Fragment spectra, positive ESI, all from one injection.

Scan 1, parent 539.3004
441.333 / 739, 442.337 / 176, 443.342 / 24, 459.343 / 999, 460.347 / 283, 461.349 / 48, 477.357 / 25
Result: Ion C27H48NaO7S+, likely [M+Na]+ of C27H48O7S; structure open. Class: Steroids and steroid derivatives. RT = 5.2 min.
Assigned peaks: m/z 459.343 C27H48NaO4+ (loss of SO3); m/z 441.333 C27H46NaO3+ (loss of H2O4S)

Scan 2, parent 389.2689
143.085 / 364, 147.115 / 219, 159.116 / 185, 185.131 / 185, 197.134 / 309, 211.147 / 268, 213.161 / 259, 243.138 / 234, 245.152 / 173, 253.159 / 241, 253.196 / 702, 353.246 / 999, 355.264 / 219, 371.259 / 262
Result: The ion is C24H37O4+. RT = 4.4 min

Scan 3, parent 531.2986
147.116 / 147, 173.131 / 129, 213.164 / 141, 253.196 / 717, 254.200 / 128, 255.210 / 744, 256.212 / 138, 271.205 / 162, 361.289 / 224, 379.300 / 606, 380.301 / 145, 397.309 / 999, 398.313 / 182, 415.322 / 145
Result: The ion is C27H47O8S+. RT = 4.6 min

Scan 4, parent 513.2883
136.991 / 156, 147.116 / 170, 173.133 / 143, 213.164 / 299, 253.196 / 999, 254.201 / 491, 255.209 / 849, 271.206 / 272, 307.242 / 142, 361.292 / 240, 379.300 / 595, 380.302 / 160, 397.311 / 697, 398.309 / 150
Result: The ion is C27H45O7S+. This ion alone may not settle the call. RT = 4.7 min

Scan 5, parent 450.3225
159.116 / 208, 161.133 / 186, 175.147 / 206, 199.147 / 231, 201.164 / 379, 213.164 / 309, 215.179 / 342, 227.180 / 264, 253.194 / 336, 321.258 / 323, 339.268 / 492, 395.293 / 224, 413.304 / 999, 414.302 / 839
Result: The ion is C26H44NO5+. Class: Steroids and steroid derivatives. RT = 5.0 min.
Assigned peaks: m/z 339.268 C24H35O+; m/z 321.258 C24H33+; m/z 227.180 C17H23+; m/z 215.179 C16H23+; m/z 213.164 C16H21+; m/z 201.164 C15H21+; m/z 199.147 C15H19+; m/z 175.147 C13H19+; m/z 161.133 C12H17+; m/z 159.116 C12H15+

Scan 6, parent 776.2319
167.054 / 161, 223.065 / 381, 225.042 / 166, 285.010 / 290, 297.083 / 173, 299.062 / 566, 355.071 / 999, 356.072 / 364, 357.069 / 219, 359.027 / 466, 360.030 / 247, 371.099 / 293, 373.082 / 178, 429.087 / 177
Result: Reads as siloxane background ion. RT = 8.9 min

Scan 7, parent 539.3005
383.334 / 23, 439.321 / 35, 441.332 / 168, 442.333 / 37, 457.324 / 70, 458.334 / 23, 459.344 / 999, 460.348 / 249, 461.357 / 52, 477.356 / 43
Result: Ion C27H48NaO7S+, likely [M+Na]+ of C27H48O7S; structure open. Class: Steroids and steroid derivatives. RT = 5.2 min.
Assigned peaks: m/z 459.344 C27H48NaO4+ (loss of SO3)

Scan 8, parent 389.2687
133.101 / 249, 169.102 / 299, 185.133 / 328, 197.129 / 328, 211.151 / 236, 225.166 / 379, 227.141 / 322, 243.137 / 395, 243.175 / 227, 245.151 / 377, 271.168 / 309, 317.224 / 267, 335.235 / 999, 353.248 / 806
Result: The ion is C24H37O4+. RT = 4.6 min

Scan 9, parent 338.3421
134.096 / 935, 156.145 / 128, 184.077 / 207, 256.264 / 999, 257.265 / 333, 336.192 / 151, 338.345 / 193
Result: Best ion formula, uncertain: C22H44NO+. This scan alone may not settle the call. RT = 8.1 min

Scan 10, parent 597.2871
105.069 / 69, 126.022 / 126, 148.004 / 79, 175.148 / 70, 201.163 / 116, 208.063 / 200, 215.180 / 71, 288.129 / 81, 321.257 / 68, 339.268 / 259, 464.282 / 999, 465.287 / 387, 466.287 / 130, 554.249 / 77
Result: The ion is C26H49N2O9S2+. RT = 4.1 min

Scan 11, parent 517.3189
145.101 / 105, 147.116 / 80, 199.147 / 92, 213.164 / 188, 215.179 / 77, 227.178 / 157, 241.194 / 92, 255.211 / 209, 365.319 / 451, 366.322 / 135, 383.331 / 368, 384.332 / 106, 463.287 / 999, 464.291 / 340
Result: Ion C27H49O7S+, likely [M+H]+ of C27H48O7S; structure open. RT = 5.2 min

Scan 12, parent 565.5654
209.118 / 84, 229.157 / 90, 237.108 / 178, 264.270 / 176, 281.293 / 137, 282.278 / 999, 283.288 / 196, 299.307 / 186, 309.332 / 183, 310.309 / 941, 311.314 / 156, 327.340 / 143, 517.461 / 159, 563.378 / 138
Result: The ion is C36H73N2O2+. This scan alone may not settle the call. RT = 9.4 min

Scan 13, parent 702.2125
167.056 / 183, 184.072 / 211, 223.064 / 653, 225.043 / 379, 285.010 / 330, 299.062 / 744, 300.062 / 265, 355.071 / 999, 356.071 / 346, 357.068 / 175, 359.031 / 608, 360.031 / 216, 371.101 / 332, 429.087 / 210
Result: Reads as siloxane background ion. RT = 8.5 min

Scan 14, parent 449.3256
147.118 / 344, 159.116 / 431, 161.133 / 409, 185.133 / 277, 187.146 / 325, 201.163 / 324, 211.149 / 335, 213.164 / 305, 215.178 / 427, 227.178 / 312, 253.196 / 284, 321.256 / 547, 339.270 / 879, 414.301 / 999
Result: The ion is C27H45O5+. This scan alone may not settle the call. RT = 5.0 min

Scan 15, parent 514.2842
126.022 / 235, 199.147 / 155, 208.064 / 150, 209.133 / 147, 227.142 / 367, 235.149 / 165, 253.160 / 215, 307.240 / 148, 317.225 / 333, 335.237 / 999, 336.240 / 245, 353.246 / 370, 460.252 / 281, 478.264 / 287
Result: [M+H]+ of C26H43NO7S, probably 7-oxo-taurodeoxycholate, CC(CCC(=O)NCCS(=O)(=O)O)C1CCC2C3C(=O)CC4CC(O)CCC4(C)C3CC(O)C12C. Class: Steroids and steroid derivatives. RT = 3.9 min.
Assigned peaks: m/z 460.252 C26H38NO4S+ (loss of 3 H2O); m/z 335.237 C24H31O+; m/z 235.149 C18H19+; m/z 227.142 C16H19O+; m/z 209.133 C16H17+; m/z 208.064 C7H14NO4S+ (*C(C)CCC(=O)NCCS(=O)(=O)O); m/z 199.147 C15H19+; m/z 126.022 C2H8NO3S+
Ranked candidates for C26H43NO7S [M+H]+: 7-oxo-taurodeoxycholate, CC(CCC(=O)NCCS(=O)(=O)O)C1CCC2C3C(=O)CC4CC(O)CCC4(C)C3CC(O)C12C (70%); something else (30%)

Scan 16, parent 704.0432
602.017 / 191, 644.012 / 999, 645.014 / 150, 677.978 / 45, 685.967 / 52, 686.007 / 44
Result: Candidate ion formulas, none certain: C19H22ClF3N3O20+ (82% of fragment height). The first would be C19H21ClF3N3O20 as [M+H]+. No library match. RT = 1.2 min

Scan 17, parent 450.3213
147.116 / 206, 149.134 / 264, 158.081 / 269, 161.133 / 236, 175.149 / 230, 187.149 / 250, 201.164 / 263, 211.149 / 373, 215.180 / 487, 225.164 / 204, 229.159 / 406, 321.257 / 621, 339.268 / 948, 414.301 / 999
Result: [M+H]+ of C26H43NO5, probably Glycoursodeoxycholic acid, CC(CCC(=O)NCC(=O)O)C1CCC2C3C(O)CC4CC(O)CCC4(C)C3CCC12C. Class: Steroids and steroid derivatives. RT = 5.1 min.
Assigned peaks: m/z 414.301 C26H40NO3+ (loss of 2 H2O); m/z 339.268 C24H35O+; m/z 321.257 C24H33+; m/z 229.159 C16H21O+; m/z 225.164 C17H21+; m/z 215.180 C16H23+; m/z 211.149 C16H19+; m/z 201.164 C15H21+; m/z 187.149 C14H19+; m/z 175.149 C13H19+; m/z 161.133 C12H17+; m/z 158.081 C7H12NO3+ (*C(C)CCC(=O)NCC(=O)O)
Ranked candidates for C26H43NO5 [M+H]+: Glycoursodeoxycholic acid, CC(CCC(=O)NCC(=O)O)C1CCC2C3C(O)CC4CC(O)CCC4(C)C3CCC12C (81%); glycodeoxycholic acid, CC(CCC(=O)NCC(=O)O)C1CCC2C3CCC4CC(O)CCC4(C)C3CC(O)C12C (3%); something else (16%)

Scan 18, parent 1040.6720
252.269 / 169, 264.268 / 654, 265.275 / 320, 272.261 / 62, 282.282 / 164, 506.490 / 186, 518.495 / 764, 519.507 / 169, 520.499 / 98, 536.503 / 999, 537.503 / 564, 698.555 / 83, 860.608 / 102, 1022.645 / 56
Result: Ion C52H98NO19+, likely [M+H]+ of C52H97NO19; structure open. RT = 7.8 min

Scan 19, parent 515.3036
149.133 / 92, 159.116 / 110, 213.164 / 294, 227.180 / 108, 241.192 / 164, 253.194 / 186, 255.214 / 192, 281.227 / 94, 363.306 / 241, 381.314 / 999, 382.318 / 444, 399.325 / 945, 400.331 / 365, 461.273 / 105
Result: Best ion formula, uncertain: C27H47O7S+. This ion alone may not settle the call. RT = 4.7 min

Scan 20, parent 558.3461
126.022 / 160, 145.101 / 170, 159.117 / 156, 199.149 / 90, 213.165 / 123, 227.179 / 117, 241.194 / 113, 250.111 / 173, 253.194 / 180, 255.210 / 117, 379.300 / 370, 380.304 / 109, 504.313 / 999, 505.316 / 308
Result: Tentatively CC(CCCC(C)C1CCC2C3C(O)CC4CC(O)CCC4(C)C3CC(O)C12C)C(=O)NCCS(=O)(=O)O or a related isomer (C29H51NO7S, [M+H]+). Class: Steroids and steroid derivatives. RT = 4.8 min.
Assigned peaks: m/z 504.313 C29H46NO4S+ (loss of 3 H2O); m/z 379.300 C27H39O+; m/z 255.210 C19H27+; m/z 253.194 C19H25+; m/z 250.111 C10H20NO4S+; m/z 241.194 C18H25+; m/z 227.179 C17H23+; m/z 213.165 C16H21+; m/z 159.117 C12H15+; m/z 145.101 C11H13+; m/z 126.022 C2H8NO3S+
Ranked candidates for C29H51NO7S [M+H]+: CC(CCCC(C)C1CCC2C3C(O)CC4CC(O)CCC4(C)C3CC(O)C12C)C(=O)NCCS(=O)(=O)O (27%); CC(CCCC(C)C1C(O)CC2C3C(O)CC4CC(O)CCC4(C)C3CCC21C)C(=O)NCCS(=O)(=O)O (in silico) (6%); CC(CCCC(C)C1CCC2C3C(O)CC4CC(O)CC(O)C4(C)C3CCC12C)C(=O)NCCS(=O)(=O)O (5%); something else (62%)

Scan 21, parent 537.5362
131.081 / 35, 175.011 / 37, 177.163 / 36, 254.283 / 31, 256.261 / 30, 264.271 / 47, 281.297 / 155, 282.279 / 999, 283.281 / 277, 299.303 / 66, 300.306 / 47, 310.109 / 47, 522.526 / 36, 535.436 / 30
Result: Tentatively N-[2-(hexadecanoylamino)ethyl]hexadecanamide, CCCCCCCCCCCCCCCC(=O)NCCNC(=O)CCCCCCCCCCCCCCC or a related isomer (C34H68N2O2, [M+H]+). Class: Fatty Acyls. This scan alone may not settle the call. RT = 9.5 min.
Assigned peaks: m/z 282.279 C18H36NO+
Ranked candidates for C34H68N2O2 [M+H]+: N-[2-(hexadecanoylamino)ethyl]hexadecanamide, CCCCCCCCCCCCCCCC(=O)NCCNC(=O)CCCCCCCCCCCCCCC (66%); something else (34%)

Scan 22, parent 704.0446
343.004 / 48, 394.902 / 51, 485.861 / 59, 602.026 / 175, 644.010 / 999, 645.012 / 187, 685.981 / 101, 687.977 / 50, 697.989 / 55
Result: Formula: undetermined. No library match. RT = 0.1 min

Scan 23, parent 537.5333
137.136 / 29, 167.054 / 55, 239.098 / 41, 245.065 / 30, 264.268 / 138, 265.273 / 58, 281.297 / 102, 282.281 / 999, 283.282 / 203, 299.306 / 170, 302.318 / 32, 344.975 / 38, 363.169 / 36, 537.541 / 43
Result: Best ion formula, uncertain: C34H69N2O2+. This scan alone may not settle the call. RT = 9.3 min

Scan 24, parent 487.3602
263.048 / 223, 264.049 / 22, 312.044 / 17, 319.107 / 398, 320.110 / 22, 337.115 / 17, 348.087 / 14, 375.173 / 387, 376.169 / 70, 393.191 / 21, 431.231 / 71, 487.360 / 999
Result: Best ion formula, uncertain: C25H52NaO7+. This ion alone may not settle the call. RT = 6.8 min

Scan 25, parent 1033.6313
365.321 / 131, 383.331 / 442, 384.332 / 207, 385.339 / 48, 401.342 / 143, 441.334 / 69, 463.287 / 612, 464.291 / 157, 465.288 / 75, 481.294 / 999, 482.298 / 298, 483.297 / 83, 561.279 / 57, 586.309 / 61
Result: Best ion formula, uncertain: C54H97O14S2+. Class: Steroids and steroid derivatives. RT = 5.3 min.
Assigned peaks: m/z 465.288 C23H45O7S+; m/z 463.287 C27H43O4S+; m/z 401.342 C27H45O2+; m/z 383.331 C27H43O+; m/z 365.321 C27H41+

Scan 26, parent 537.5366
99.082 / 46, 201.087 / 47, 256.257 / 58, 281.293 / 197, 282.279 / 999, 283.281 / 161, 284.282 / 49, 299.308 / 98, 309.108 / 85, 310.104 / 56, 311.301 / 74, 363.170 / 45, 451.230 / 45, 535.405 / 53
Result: Tentatively N-[2-(hexadecanoylamino)ethyl]hexadecanamide, CCCCCCCCCCCCCCCC(=O)NCCNC(=O)CCCCCCCCCCCCCCC or a related isomer (C34H68N2O2, [M+H]+). This scan alone may not settle the call. RT = 8.8 min.
Assigned peaks: m/z 282.279 C18H36NO+
Ranked candidates for C34H68N2O2 [M+H]+: N-[2-(hexadecanoylamino)ethyl]hexadecanamide, CCCCCCCCCCCCCCCC(=O)NCCNC(=O)CCCCCCCCCCCCCCC (54%); something else (46%)

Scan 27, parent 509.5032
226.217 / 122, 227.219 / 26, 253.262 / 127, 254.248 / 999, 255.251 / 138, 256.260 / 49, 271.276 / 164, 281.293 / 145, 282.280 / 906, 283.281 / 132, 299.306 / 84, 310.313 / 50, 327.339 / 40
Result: Candidate ion formulas, none certain: C32H65N2O2+ (42% of fragment height). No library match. RT = 9.2 min

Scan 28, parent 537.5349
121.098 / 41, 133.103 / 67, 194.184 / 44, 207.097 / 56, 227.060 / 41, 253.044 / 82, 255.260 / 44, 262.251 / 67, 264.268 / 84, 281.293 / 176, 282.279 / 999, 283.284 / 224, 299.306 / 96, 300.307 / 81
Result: Ion C34H69N2O2+, likely [M+H]+ of C34H68N2O2; structure open. This scan alone may not settle the call. RT = 9.0 min.
Assigned peaks: m/z 299.306 C18H39N2O+; m/z 282.279 C18H36NO+; m/z 264.268 C18H34N+
Ranked candidates for C34H68N2O2 [M+H]+: N-[2-(hexadecanoylamino)ethyl]hexadecanamide, CCCCCCCCCCCCCCCC(=O)NCCNC(=O)CCCCCCCCCCCCCCC (41%); 2-hexyl-N-[2-(2-hexyldecanoylamino)ethyl]decanamide, CCCCCCCCC(CCCCCC)C(=O)NCCNC(=O)C(CCCCCC)CCCCCCCC (4%); something else (55%)

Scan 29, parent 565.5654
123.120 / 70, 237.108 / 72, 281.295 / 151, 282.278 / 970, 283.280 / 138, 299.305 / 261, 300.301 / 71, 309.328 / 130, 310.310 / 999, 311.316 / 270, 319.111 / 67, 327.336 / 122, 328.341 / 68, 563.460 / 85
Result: Likely N-[2-(hexadecanoylamino)ethyl]octadecanamide, CCCCCCCCCCCCCCCCCC(=O)NCCNC(=O)CCCCCCCCCCCCCCC or a close isomer (C36H72N2O2, [M+H]+). Class: Fatty Acyls. This scan alone may not settle the call. RT = 9.5 min.
Assigned peaks: m/z 327.336 C20H43N2O+; m/z 310.310 C20H40NO+; m/z 299.305 C18H39N2O+; m/z 282.278 C18H36NO+; m/z 281.295 C18H37N2+
Ranked candidates for C36H72N2O2 [M+H]+: N-[2-(hexadecanoylamino)ethyl]octadecanamide, CCCCCCCCCCCCCCCCCC(=O)NCCNC(=O)CCCCCCCCCCCCCCC (73%); something else (27%)

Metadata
Organism listed for the study: Chordata
Instrument: maXis
Extract: methanol (100%)
Material: feces (bile acid extract)
Method: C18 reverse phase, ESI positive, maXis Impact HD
Animal group: birds
Health: no disease reported
Data set: TEST Bile Acids
Keywords: Bile Acids
